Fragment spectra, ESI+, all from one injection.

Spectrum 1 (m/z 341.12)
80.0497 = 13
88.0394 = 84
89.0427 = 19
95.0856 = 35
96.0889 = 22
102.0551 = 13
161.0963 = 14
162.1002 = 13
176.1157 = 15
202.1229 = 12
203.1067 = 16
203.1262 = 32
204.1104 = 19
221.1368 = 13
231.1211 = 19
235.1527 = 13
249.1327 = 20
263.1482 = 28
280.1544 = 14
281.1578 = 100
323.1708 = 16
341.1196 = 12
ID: Fragments with one fitting formula: 102.0551 C4H8NO2+, 95.0856 C7H11+, 88.0394 C3H6NO2+, 80.0497 C5H6N+. Eluted at 4.6 min.

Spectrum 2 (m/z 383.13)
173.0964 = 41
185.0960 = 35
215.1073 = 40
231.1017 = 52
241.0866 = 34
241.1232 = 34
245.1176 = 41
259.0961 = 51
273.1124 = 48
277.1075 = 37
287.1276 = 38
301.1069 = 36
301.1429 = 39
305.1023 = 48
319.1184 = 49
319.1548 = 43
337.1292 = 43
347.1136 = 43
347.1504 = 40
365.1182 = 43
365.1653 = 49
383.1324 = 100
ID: Likely calcium adduct ion: CaC18H28O4Cl+. Confidence 0.71. Eluted at 4.6 min.

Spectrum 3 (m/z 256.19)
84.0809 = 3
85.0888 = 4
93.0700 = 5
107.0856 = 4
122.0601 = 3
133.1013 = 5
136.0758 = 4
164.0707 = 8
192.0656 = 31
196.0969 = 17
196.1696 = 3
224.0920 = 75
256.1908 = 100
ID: Fragments with one fitting formula: 107.0856 C8H11+, 93.0700 C7H9+. Eluted at 4.7 min.

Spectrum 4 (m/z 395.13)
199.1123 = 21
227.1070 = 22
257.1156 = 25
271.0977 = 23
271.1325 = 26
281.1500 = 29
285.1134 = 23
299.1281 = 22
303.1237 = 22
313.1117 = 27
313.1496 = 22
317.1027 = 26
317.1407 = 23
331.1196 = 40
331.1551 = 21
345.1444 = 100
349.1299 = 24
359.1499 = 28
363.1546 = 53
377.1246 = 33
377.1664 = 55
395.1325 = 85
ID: Unassigned. Eluted at 4.7 min.

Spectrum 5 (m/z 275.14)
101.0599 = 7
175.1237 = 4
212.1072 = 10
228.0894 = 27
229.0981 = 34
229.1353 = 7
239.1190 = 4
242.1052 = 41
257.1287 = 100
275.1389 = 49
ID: Fragments with one fitting formula: 101.0599 C5H9O2+. Eluted at 4.7 min.

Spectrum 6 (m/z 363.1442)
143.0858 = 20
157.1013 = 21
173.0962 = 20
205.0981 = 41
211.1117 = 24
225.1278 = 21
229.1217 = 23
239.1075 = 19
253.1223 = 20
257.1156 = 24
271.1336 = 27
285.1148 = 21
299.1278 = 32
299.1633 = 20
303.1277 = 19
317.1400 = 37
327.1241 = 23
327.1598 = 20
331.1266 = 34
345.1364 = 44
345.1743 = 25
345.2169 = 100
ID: Fragments with one fitting formula: 143.0858 C11H11+. Eluted at 4.7 min.

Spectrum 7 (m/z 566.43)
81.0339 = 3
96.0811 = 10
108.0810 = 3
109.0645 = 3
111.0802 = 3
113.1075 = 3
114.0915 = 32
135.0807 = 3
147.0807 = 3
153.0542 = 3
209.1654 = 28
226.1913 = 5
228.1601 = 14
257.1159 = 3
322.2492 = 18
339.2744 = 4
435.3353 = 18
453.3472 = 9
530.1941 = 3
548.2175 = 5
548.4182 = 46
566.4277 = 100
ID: Fragments with one fitting formula: 135.0807 C9H11O+, 114.0915 C6H12NO+, 113.1075 C6H13N2+, 108.0810 C7H10N+, 96.0811 C6H10N+, 81.0339 C5H5O+. Eluted at 4.8 min.

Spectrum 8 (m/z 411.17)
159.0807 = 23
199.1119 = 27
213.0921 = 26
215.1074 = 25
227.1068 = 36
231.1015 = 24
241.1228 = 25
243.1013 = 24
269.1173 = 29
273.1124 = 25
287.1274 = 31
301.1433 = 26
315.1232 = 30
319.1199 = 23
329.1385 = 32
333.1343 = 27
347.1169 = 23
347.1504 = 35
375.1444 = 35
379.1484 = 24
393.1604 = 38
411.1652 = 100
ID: Likely calcium adduct ion: CaC16H34NO6Cl+. This scan alone may not settle the call. Confidence 0.72. Eluted at 4.8 min.

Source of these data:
Source given for the study: environmental samples
Mass spectrometer: Q Exactive
Material: seawater dissolved organic matter
Latitude and longitude as deposited: 34.85 N, 121.48 W
Extract: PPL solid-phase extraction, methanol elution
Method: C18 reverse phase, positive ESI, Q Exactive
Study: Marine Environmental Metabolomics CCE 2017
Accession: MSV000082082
